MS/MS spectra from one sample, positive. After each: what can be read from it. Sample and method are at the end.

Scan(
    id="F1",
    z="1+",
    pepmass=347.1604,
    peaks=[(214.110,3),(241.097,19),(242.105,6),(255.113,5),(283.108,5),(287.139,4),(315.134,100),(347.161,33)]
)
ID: Peaks explained: 315.134 C17H19N2O4+, 283.108 C16H15N2O3+, 255.113 C15H15N2O2+, 241.097 C14H13N2O2+. [M+H]+ of C18H22N2O5; a weak lead is COc1cc(-c2nc3c(n2O)C(=O)CC(C)(C)C3)cc(OC)c1OC or something close to it. Elutes at 3.8 min.

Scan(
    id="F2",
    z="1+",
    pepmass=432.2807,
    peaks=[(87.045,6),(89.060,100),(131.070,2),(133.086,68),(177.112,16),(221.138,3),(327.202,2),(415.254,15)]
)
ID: Likely Nonaethylene glycol, OCCOCCOCCOCCOCCOCCOCCOCCOCCO (C18H38O10, [M+NH4]+). Class: Organooxygen compounds. Elutes at 3.7 min.
Structure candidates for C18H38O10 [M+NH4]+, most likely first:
Nonaethylene glycol, OCCOCCOCCOCCOCCOCCOCCOCCOCCO, p=0.88
something else, p=0.12

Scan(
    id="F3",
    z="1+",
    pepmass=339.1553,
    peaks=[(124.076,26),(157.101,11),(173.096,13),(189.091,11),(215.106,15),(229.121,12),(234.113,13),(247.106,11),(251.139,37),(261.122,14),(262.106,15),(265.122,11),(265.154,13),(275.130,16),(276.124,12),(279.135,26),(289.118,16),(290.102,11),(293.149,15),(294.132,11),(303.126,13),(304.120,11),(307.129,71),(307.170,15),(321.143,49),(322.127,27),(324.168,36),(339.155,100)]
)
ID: Mass differences fit CH4O to 307.129, H2O + NH3 to 304.120, C2H4O2 to 279.135. Ion formula probably C16H23N2O6+. A better scan would help confirm this. Elutes at 4.0 min.

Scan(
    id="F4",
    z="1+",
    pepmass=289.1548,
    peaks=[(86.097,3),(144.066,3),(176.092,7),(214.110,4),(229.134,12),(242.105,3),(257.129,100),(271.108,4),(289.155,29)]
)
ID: Mass differences fit CH4O to 257.129, C2H4O2 to 229.134. Tentatively COC(=O)c1ccc(C)cc1C1=NC(C)(C(C)C)C(=O)N1 (C16H20N2O3, [M+H]+). Elutes at 3.7 min.
Structure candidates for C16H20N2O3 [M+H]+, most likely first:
COC(=O)c1ccc(C)cc1C1=NC(C)(C(C)C)C(=O)N1, p=0.62
Imazamethabenz methyl (meta), COC(=O)c1cc(C)ccc1C1=NC(C)(C(C)C)C(=O)N1, p=0.16
Rollipyrrole, C=CC1=C(C)C(=O)NC1(C=C1NC(=O)C(CC)=C1C)OC, p=0.06
CCC1=C(C)C(=O)NC1=Cc1[nH]c(C)c(C(=O)OC)c1C, p=0.04
something else, p=0.12

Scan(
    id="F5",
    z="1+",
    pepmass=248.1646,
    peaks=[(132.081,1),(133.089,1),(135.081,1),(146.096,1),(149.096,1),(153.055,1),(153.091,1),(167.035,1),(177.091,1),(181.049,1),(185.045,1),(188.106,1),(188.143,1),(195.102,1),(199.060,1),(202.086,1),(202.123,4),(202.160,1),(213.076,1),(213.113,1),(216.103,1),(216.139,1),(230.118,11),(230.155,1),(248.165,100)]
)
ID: Mass differences fit C2H6O to 202.123. Peaks explained: 216.139 C14H18NO+, 202.123 C13H16NO+, 146.096 C10H12N+, 132.081 C9H10N+. Ion formula C15H22NO2+; adduct and structure open. Elutes at 3.8 min.

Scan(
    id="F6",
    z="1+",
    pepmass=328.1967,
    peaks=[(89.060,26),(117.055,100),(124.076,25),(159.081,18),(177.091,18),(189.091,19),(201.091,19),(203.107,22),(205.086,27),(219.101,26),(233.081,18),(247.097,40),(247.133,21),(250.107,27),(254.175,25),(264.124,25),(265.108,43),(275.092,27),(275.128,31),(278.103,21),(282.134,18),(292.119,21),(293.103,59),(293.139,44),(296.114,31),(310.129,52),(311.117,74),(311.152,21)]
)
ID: Ion formula C13H30NO8+; adduct and structure open. Some main peaks are unassigned, so the spectrum may be mixed. Elutes at 3.8 min.

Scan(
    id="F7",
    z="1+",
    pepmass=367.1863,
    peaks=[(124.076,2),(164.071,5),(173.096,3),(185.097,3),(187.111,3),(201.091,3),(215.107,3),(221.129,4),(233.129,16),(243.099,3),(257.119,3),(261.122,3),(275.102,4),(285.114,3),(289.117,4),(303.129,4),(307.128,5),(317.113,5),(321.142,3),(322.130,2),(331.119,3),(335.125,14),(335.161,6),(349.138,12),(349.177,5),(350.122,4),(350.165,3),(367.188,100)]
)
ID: Mass differences fit H2O to 349.177, CH4O to 335.161, C2H7N to 322.130, C6H10O4 to 221.129. Assigned ions: 335.161 C17H23N2O5+, 233.129 C13H17N2O2+. Ion formula probably C18H27N2O6+. Elutes at 3.9 min.

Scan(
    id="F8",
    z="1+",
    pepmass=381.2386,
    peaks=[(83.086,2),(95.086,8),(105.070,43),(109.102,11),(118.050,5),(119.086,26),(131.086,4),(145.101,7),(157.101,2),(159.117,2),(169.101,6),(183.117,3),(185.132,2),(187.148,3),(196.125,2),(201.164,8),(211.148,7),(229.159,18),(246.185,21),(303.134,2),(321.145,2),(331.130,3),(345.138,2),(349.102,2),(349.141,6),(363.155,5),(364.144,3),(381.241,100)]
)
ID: Fragments with one fitting formula: 119.086 C9H11+, 109.102 C8H13+, 105.070 C8H9+. Ranked ion formulas (unconfirmed): C20H33N2O5+ (68% of fragment height). Top candidate: [M+H]+ of C20H32N2O5. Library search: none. Elutes at 3.8 min.

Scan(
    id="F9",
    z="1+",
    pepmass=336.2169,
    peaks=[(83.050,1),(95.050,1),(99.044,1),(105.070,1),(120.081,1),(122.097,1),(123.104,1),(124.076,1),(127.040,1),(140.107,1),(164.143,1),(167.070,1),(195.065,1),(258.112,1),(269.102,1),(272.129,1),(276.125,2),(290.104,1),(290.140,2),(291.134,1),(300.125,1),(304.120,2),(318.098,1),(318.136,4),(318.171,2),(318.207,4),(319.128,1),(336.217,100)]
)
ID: Mass differences fit H2O to 318.207. Ion formula probably C19H30NO4+. Elutes at 3.9 min.

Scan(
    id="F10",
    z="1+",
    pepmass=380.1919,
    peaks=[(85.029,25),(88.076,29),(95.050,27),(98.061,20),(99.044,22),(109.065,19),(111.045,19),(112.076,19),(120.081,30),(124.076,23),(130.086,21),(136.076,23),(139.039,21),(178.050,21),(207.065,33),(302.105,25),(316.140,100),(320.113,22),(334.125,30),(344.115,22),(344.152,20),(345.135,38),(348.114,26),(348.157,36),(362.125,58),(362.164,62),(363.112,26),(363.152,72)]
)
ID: C16H30NO9+; most likely C16H29NO9 as [M+H]+. No structure assigned. A better scan would help confirm this. Elutes at 3.6 min.

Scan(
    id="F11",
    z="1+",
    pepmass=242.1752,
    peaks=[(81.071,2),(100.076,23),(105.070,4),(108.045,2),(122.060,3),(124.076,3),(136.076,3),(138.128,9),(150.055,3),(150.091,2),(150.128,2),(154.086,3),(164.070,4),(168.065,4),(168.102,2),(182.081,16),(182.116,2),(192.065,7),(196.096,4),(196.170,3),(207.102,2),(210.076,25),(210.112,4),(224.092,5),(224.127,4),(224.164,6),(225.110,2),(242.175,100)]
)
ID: Mass differences fit CH2O2 to 196.170. Ion formula probably C13H24NO3+. This ion alone may not settle the call. Elutes at 3.6 min.

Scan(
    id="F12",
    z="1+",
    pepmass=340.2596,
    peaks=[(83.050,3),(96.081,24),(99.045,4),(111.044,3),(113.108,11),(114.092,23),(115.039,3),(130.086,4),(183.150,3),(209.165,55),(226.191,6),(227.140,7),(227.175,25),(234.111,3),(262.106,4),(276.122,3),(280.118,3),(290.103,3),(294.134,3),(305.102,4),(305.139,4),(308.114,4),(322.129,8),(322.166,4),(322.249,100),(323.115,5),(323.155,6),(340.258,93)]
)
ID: Mass differences fit H2O to 322.249. Fragments with one fitting formula: 114.092 C6H12NO+, 113.108 C6H13N2+, 96.081 C6H10N+. Formula: undetermined. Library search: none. Elutes at 3.8 min.

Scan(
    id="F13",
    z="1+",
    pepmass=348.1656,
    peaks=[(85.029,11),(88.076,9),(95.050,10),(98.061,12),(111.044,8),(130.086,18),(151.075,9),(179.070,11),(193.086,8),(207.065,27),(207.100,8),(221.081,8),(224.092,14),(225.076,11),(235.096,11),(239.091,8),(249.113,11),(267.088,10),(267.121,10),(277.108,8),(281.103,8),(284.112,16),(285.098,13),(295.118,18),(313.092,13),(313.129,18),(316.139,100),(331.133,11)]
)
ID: Mass differences fit H2O + NH3 to 313.129. Assigned ions: 313.129 C15H21O7+, 295.118 C15H19O6+, 285.098 C13H17O7+, 85.029 C4H5O2+. Ion formula probably C15H26NO8+. Elutes at 3.6 min.

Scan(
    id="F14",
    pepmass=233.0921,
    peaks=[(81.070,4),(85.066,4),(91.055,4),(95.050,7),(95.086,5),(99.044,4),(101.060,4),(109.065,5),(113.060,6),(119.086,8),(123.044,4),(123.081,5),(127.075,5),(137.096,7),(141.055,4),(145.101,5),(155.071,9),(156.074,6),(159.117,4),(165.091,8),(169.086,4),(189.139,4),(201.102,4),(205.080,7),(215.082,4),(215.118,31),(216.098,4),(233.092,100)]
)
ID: Mass differences fit H2O to 215.082. Main product ions: 165.091 C10H13O2+, 155.071 C8H11O3+, 119.086 C9H11+. Ion formula probably C12H13N2O3+. Elutes at 3.7 min.

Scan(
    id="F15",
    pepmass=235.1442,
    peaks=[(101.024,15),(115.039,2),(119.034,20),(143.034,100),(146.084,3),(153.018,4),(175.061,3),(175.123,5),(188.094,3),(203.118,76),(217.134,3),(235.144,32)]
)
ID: Mass differences fit CH4O to 203.118. Fragment formulas: 203.118 C12H15N2O+, 175.123 C11H15N2+. Ion formula probably C13H19N2O2+. Some main peaks are unassigned, so the spectrum may be mixed. Elutes at 3.6 min.

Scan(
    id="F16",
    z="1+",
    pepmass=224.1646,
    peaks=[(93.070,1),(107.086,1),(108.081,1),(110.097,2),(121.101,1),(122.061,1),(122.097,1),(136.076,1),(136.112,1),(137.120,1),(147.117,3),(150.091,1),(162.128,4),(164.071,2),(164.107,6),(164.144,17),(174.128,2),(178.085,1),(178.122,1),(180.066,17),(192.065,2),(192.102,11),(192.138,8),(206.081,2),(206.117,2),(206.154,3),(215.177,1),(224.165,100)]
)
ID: Mass differences fit H2O to 206.154, CH4O to 192.138, C2H4O2 to 164.144. Assigned ions: 192.138 C12H18NO+, 164.144 C11H18N+, 164.107 C10H14NO+, 162.128 C11H16N+. Ion formula probably C13H22NO2+. Elutes at 3.8 min.

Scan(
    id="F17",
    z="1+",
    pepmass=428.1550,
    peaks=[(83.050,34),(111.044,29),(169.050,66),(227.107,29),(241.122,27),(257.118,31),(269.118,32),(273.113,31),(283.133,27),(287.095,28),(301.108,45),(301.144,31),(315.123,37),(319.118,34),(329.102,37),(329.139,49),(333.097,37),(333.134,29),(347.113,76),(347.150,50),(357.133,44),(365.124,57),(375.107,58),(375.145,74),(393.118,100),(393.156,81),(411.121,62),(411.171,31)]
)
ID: C19H26NO10+; most likely C19H22O10 as [M+NH4]+. No structure assigned. Elutes at 3.9 min.

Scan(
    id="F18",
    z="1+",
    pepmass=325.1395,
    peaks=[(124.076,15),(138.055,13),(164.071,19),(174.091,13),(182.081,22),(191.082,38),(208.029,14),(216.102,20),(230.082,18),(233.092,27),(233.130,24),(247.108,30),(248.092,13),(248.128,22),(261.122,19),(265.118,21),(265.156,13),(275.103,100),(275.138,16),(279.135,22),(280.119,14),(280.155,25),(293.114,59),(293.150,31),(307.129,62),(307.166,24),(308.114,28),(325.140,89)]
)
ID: Mass differences fit NH3 to 308.114, H2O to 307.129, CH4O to 293.114, CH2O2 to 279.135. C15H21N2O6+; most likely C15H20N2O6 as [M+H]+. No structure assigned. A better scan would help confirm this. Elutes at 3.6 min.

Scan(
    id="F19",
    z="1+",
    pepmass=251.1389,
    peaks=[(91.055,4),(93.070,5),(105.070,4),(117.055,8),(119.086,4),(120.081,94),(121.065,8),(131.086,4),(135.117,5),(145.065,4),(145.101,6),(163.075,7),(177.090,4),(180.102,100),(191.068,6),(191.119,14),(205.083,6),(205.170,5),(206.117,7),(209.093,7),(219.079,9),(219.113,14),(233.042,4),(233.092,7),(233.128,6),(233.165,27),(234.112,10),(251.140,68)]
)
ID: Mass differences fit CH4O to 219.113, C2H4O2 to 191.119. Peaks explained: 219.113 C12H15N2O2+, 191.119 C11H15N2O+, 180.102 C10H14NO2+, 120.081 C8H10N+. [M+H]+ of C13H18N2O3; a weak lead is COC(=O)C(Cc1ccccc1)NC(=O)C(C)N or something close to it. Elutes at 3.9 min.
Structure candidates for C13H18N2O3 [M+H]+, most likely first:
COC(=O)C(Cc1ccccc1)NC(=O)C(C)N, p=0.60
something else, p=0.40

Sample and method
Source given for the study: environmental samples
Instrument: Q Exactive
Sample: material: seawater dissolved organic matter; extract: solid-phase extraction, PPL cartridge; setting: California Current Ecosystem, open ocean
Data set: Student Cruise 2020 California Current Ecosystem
